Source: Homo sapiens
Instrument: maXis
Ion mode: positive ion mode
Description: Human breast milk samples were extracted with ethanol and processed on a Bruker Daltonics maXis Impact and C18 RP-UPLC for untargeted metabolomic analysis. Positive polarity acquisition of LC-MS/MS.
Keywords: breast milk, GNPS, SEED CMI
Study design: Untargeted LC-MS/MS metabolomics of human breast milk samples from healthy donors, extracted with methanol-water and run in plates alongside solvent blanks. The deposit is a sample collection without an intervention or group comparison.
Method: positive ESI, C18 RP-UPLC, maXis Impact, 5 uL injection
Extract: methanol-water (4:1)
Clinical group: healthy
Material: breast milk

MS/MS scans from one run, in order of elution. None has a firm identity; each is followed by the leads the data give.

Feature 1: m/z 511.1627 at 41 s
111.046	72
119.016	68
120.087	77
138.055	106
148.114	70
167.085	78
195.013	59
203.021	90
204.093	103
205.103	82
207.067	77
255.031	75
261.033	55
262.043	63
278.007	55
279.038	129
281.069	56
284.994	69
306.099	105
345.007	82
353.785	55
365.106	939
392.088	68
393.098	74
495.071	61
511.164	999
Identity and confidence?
Ion C18H32NaO15+, likely [M+Na]+ of C18H32O15; structure open. This scan alone may not settle the call.
Peak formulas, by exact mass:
167.085 C13H11+
195.013 C5H7O8+
204.093 C16H12+•
255.031 C5H12NaO10+
284.994 C3H9O15+
365.106 C12H22NaO11+ loss of C6H10O4
393.098 C13H22NaO12+ loss of C5H10O3
511.164 C18H32NaO15+ precursor

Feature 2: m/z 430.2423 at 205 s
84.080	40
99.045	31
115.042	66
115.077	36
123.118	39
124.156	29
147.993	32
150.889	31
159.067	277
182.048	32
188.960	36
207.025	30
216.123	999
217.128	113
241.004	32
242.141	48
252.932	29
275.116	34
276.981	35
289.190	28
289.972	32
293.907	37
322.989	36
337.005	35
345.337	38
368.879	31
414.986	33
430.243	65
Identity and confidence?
Best ion formula, uncertain: C21H36NO8+. This scan alone may not settle the call.
Peak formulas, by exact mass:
216.123 C10H18NO4+
430.243 C21H36NO8+ precursor

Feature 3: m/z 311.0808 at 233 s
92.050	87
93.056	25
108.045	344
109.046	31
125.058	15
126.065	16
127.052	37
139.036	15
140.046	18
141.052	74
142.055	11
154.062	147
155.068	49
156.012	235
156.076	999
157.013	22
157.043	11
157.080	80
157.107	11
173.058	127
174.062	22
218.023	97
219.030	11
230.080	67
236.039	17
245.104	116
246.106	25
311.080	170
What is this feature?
[M+H]+ of C12H14N4O4S, probably Sulfadimethoxine, COc1cc(NS(=O)(=O)c2ccc(N)cc2)nc(OC)n1. Likely class: Benzene and substituted derivatives.
Peak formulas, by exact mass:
92.050 C6H6N+ (*c1ccc(N)cc1)
108.045 C6H6NO+
154.062 C6H8N3O2+ (*Nc1cc(OC)nc(OC)n1)
156.012 C6H6NO2S+ (*S(=O)(=O)c1ccc(N)cc1)
156.076 C6H10N3O2+ (*Nc1cc(OC)nc(OC)n1)
173.058 C9H7N3O+•
218.023 C6H8N3O4S+ (*S(=O)(=O)Nc1cc(OC)nc(OC)n1)
245.104 C12H13N4O2+ loss of H2O2S
311.080 C12H15N4O4S+ precursor
Chance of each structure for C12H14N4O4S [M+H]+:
Sulfadimethoxine, COc1cc(NS(=O)(=O)c2ccc(N)cc2)nc(OC)n1, p=0.78
sulphamoprine, COc1cc(OC)nc(NS(=O)(=O)c2ccc(N)cc2)n1, p=0.09
Sulfadoxine, COc1ncnc(NS(=O)(=O)c2ccc(N)cc2)c1OC, p=0.05
other, p=0.08

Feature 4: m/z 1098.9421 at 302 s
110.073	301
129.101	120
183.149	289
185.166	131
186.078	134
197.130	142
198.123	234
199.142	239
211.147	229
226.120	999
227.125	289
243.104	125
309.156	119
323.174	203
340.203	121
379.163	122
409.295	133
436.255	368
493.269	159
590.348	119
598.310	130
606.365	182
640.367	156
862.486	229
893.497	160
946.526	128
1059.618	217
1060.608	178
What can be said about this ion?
Best ion formula, uncertain: C72H124NO6+. Some main peaks are unassigned, so the spectrum may be mixed.

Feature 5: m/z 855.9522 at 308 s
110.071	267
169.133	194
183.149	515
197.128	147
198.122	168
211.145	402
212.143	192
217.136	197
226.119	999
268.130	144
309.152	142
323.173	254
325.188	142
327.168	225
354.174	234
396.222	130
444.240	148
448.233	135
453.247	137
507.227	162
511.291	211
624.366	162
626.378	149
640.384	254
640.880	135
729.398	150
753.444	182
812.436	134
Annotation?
By mass alone: 110.071 C5H8N3+. Often a marker: 110.071 (histidine immonium); isomers are possible.

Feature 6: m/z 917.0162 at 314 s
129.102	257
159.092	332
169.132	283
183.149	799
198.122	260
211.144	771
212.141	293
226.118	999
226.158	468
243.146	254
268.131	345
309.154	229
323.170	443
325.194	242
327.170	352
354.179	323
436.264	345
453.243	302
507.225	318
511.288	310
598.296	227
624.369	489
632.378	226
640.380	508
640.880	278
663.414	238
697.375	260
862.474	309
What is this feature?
By mass alone: 159.092 C10H11N2+, 129.102 C6H13N2O+. Often a marker: 159.092 (tryptophan immonium); isomers are possible.

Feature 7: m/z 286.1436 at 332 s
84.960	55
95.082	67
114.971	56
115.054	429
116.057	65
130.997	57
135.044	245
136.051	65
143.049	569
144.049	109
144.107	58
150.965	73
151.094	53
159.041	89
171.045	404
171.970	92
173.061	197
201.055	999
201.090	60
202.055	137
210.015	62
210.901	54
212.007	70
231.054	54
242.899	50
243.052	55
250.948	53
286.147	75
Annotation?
Ion formula C17H20NO3+; adduct and structure open. Likely class: Benzodioxoles. This scan alone may not settle the call.
Peak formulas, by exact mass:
115.054 C9H7+ loss of C8H13NO3
135.044 C8H7O2+ loss of C9H13NO
143.049 C10H7O+ loss of C7H13NO2
201.055 C12H9O3+ loss of C5H11N
201.090 C13H13O2+ loss of C4H7NO
286.147 C17H20NO3+ precursor

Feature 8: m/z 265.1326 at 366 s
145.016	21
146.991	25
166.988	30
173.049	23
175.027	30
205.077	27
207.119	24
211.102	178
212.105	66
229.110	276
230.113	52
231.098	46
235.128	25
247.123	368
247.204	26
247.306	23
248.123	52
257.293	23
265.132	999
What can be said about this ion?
Best ion formula, uncertain: C17H17N2O+. This scan alone may not settle the call.

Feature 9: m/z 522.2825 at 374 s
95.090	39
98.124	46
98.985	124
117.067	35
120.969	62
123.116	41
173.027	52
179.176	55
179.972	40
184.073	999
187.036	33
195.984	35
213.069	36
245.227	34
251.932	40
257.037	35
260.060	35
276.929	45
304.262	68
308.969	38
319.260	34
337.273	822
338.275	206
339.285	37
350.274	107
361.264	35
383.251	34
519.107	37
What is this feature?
A weak lead: LPS 18:2, C24H44NO9P, [M+H]+.
Peak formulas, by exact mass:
98.985 H4O4P+
120.969 C2H2O4P+
184.073 C5H15NO4P+
304.262 C20H34NO+
337.273 C21H37O3+ loss of C3H8NO6P

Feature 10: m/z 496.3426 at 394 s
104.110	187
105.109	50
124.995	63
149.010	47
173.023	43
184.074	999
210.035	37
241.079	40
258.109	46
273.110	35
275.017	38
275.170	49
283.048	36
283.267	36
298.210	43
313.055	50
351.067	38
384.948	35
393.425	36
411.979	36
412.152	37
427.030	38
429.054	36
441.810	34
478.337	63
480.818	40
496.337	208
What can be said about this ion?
Ion formula C24H51NO7P+; adduct and structure open. This scan alone may not settle the call.
Peak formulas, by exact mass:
184.074 C5H15NO4P+
258.109 C8H21NO6P+
496.337 C24H51NO7P+ precursor

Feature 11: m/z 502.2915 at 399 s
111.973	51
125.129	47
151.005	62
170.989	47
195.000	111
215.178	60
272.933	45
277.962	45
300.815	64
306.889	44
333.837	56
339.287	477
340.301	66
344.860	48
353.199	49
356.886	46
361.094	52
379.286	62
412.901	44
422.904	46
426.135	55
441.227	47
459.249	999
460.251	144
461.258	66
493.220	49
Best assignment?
Ion C23H46NNaO7P+, likely [M+Na]+ of C23H46NO7P; structure open. Likely class: Glycerophospholipids.
Peak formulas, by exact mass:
339.287 C19H40NaO3+ loss of C4H6NO4P
459.249 C21H41NaO7P+ loss of C2H5N

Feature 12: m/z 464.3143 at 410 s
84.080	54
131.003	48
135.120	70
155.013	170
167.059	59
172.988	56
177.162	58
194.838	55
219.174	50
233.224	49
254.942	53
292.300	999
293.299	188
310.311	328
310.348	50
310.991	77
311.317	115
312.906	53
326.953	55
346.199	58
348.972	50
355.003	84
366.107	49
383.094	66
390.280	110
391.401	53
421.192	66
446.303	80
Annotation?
A weak lead: LPE O-18:2, C23H46NO6P, [M+H]+. This scan alone may not settle the call.
Peak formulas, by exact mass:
84.080 C5H10N+
219.174 C15H23O+
292.300 C20H38N+ loss of C3H9O6P
310.311 C20H40NO+ loss of C3H7O5P
310.348 C21H44N+ loss of C2H3O6P
446.303 C23H45NO5P+ loss of H2O

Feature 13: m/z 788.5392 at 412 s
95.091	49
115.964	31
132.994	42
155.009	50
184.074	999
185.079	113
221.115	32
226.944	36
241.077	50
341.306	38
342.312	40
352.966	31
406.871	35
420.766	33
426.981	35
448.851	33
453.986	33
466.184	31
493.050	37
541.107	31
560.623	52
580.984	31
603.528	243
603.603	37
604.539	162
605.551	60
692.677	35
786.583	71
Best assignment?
Ion formula C42H79NO10P+; adduct and structure open. This scan alone may not settle the call.

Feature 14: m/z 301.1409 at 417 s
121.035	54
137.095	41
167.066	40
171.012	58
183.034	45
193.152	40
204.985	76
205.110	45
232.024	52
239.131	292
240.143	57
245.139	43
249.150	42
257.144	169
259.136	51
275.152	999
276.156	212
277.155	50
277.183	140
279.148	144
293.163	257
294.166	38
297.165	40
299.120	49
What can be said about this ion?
Ion formula C16H22NaO4+; adduct and structure open. This ion alone may not settle the call. Some main peaks are unassigned, so the spectrum may be mixed.

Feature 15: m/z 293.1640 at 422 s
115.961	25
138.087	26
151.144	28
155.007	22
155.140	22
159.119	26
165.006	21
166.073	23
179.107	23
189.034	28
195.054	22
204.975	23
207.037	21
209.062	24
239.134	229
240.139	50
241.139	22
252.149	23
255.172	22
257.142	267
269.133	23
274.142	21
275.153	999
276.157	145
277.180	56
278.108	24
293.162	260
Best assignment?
Formula candidates: C19H21N2O+, score 0.90. Top candidate: [M+H]+ of C19H20N2O. Neutral losses: H2O to 275.153.

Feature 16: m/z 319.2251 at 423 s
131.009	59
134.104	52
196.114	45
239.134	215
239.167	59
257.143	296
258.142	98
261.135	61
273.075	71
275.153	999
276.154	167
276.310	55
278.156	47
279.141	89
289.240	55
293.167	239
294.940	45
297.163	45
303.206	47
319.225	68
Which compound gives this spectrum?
Best ion formula, uncertain: C18H32NaO3+. This ion alone may not settle the call. Some main peaks are unassigned, so the spectrum may be mixed.

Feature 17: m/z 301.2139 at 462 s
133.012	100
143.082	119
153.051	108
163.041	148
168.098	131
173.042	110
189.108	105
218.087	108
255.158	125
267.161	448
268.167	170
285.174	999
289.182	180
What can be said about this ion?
Best ion formula, uncertain: C18H30NaO2+. This scan alone may not settle the call. Some main peaks are unassigned, so the spectrum may be mixed.

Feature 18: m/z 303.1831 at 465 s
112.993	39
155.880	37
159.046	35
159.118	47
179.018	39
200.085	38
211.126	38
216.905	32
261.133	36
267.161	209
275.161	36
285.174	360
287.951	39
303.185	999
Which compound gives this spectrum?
Neutral losses: 2 H2O to 267.161. By mass alone: 159.118 C12H15+.

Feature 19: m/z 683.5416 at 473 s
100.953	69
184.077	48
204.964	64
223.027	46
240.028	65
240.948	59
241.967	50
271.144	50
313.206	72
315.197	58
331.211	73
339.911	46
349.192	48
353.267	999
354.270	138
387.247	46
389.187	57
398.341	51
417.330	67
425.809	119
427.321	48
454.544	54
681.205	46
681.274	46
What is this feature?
Ion formula C38H76NaO8+; adduct and structure open. This scan alone may not settle the call.
Peak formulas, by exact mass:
331.211 C17H31O6+
